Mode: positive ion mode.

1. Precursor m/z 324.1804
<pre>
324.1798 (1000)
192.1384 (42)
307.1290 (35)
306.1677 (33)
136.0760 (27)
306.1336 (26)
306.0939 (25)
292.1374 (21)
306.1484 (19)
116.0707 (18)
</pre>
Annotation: Best ion formula, uncertain: C17H26NO5+. Another ion of the same compound would help confirm this. Elutes at 7.0 min.

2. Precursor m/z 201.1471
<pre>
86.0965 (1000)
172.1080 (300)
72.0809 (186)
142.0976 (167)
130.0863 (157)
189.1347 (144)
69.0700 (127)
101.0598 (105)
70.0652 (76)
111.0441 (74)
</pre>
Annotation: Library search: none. No confident formula. Low-mass fragments fit 172.1080 C7H14N3O2+, 142.0976 C6H12N3O+, 130.0863 C6H12NO2+, 101.0598 C5H9O2+, 69.0700 C5H9+. Elutes at 7.0 min.

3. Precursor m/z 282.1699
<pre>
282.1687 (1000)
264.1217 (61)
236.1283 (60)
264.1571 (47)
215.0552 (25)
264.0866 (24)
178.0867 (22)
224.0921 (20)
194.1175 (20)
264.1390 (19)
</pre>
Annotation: Composition C15H24NO4+; not identified further. Elutes at 7.1 min.

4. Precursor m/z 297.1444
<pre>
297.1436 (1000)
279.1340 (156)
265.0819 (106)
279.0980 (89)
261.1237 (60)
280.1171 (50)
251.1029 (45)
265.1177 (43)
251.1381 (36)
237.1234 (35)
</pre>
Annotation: Ion C14H21N2O5+, likely [M+H]+ of C14H20N2O5; structure open. Elutes at 7.1 min.
Peak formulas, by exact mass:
- 237.1234 C12H17N2O3+ (loss of C2H4O2)
- 251.1029 C12H15N2O4+ (loss of C2H6O)
- 261.1237 C14H17N2O3+ (loss of 2 H2O)
- 265.1177 C13H17N2O4+ (loss of CH4O)
- 279.1340 C14H19N2O4+ (loss of H2O)
- 297.1436 precursor

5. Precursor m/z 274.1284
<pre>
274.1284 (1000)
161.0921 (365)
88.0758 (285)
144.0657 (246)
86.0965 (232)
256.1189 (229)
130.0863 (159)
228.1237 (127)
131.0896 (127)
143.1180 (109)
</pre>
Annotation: Ion C12H20NO6+, likely [M+H]+ of C12H19NO6; structure open. Elutes at 7.1 min.
Peak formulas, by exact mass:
- 86.0965 C5H12N+
- 88.0758 C4H10NO+
- 130.0863 C6H12NO2+
- 144.0657 C6H10NO3+
- 228.1237 C11H18NO4+ (loss of CH2O2)
- 256.1189 C12H18NO5+ (loss of H2O)
- 274.1284 precursor

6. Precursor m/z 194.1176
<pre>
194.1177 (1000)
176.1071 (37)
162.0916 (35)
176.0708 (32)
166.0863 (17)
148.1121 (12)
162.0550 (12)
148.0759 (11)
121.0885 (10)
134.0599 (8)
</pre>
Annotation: Ion C11H16NO2+, likely [M+H]+ of C11H15NO2; structure open. Elutes at 7.1 min.
Peak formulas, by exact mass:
- 121.0885 C8H11N+•
- 134.0599 C8H8NO+ (loss of C3H8O)
- 148.0759 C9H10NO+ (loss of C2H6O)
- 148.1121 C10H14N+ (loss of CH2O2)
- 162.0916 C10H12NO+ (loss of CH4O)
- 166.0863 C9H12NO2+ (loss of C2H4)
- 176.1071 C11H14NO+ (loss of H2O)
- 194.1177 precursor

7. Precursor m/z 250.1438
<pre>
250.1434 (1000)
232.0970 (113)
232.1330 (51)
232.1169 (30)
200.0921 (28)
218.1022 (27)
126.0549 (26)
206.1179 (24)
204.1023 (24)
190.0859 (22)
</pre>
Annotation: Composition C14H20NO3+; not identified further. Elutes at 7.1 min.
Peak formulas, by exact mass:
- 126.0549 C6H8NO2+
- 190.0859 C11H12NO2+ (loss of C3H8O)
- 204.1023 C12H14NO2+ (loss of C2H6O)
- 206.1179 C12H16NO2+ (loss of C2H4O)
- 232.1330 C14H18NO2+ (loss of H2O)
- 250.1434 precursor

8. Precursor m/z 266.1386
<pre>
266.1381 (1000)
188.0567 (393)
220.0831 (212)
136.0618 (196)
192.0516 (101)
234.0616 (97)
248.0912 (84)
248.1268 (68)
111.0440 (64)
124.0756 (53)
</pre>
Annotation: Best ion formula, uncertain: C14H20NO4+. This spectrum alone may not be enough to confirm it. Elutes at 7.1 min.

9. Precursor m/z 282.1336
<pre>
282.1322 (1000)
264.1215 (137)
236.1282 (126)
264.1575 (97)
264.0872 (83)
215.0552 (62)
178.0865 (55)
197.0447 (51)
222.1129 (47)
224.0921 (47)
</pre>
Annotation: Ion C14H20NO5+, likely [M+H]+ of C14H19NO5; structure open. Elutes at 7.1 min.
Peak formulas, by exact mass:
- 178.0865 C10H12NO2+
- 197.0447 C9H9O5+ (loss of C5H11N)
- 222.1129 C12H16NO3+ (loss of C2H4O2)
- 224.0921 C11H14NO4+ (loss of C3H6O)
- 236.1282 C13H18NO3+ (loss of CH2O2)
- 282.1322 precursor

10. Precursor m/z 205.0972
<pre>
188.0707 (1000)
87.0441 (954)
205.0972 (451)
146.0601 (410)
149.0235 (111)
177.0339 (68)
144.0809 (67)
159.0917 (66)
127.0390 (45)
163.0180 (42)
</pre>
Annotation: Tentatively Tryptophan, NC(Cc1c[nH]c2ccccc12)C(=O)O (C11H12N2O2, [M+H]+). Class: Indoles and derivatives. Elutes at 7.2 min.
Ranked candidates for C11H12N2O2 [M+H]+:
- Tryptophan, NC(Cc1c[nH]c2ccccc12)C(=O)O 0.64
- 2-(1H-indol-3-ylmethylamino)acetic acid, O=C(O)CNCc1c[nH]c2ccccc12 0.10
- not listed 0.26
Peak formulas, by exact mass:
- 87.0441 C4H7O2+
- 144.0809 C10H10N+ (loss of CH3NO2)
- 146.0601 C9H8NO+ (loss of C2H5NO)
- 159.0917 C10H11N2+ (loss of CH2O2)
- 188.0707 C11H10NO2+ (loss of NH3)
- 205.0972 precursor

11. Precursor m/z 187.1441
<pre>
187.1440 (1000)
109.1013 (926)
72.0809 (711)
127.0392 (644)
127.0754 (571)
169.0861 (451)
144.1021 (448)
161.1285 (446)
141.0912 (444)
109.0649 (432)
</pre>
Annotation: Ion C9H19N2O2+, likely [M+H]+ of C9H18N2O2; structure open. Elutes at 7.2 min.
Peak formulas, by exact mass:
- 72.0809 C4H10N+
- 109.0649 C7H9O+ (loss of C2H10N2O)
- 109.1013 C8H13+ (loss of CH6N2O2)
- 127.0754 C7H11O2+ (loss of C2H8N2)
- 141.0912 C8H13O2+ (loss of CH6N2)
- 144.1021 C7H14NO2+ (loss of C2H5N)
- 161.1285 C7H17N2O2+ (loss of C2H2)
- 187.1440 precursor

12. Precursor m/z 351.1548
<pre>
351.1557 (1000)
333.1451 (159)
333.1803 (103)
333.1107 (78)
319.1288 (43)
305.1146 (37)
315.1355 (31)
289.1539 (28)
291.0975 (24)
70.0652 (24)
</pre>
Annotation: Ion C17H23N2O6+, likely [M+H]+ of C17H22N2O6; structure open. Elutes at 7.2 min.
Peak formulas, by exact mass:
- 70.0652 C4H8N+
- 289.1539 C16H21N2O3+ (loss of CH2O3)
- 291.0975 C14H15N2O5+ (loss of C3H8O)
- 319.1288 C16H19N2O5+ (loss of CH4O)
- 333.1451 C17H21N2O5+ (loss of H2O)
- 351.1557 precursor

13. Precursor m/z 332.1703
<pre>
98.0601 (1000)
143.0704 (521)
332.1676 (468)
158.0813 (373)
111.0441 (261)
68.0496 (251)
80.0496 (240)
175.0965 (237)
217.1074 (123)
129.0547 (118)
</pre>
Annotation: Ion C15H26NO7+, likely [M+H]+ of C15H25NO7; structure open. Elutes at 7.2 min.
Peak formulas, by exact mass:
- 68.0496 C4H6N+
- 80.0496 C5H6N+
- 98.0601 C5H8NO+
- 111.0441 C6H7O2+
- 129.0547 C6H9O3+
- 143.0704 C7H11O3+
- 158.0813 C7H12NO3+
- 175.0965 C8H15O4+
- 217.1074 C10H17O5+
- 332.1676 precursor

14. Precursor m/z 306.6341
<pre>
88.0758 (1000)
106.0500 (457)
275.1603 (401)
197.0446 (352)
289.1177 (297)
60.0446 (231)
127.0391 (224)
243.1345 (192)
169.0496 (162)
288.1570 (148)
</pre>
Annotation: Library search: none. No confident formula. Low-mass fragments fit 106.0500 C3H8NO3+, 88.0758 C4H10NO+, 60.0446 C2H6NO+. Elutes at 7.2 min.

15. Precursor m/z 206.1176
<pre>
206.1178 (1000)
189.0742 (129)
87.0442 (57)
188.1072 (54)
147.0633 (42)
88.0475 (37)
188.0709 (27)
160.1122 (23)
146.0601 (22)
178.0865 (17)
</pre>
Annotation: Best ion formula, uncertain: C12H16NO2+. Elutes at 7.2 min.

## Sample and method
Source given for the study: environmental samples
Sample: material: algae extract 45% in marine DOM; extract: PPL solid-phase extraction; method: laboratory 24
Dataset: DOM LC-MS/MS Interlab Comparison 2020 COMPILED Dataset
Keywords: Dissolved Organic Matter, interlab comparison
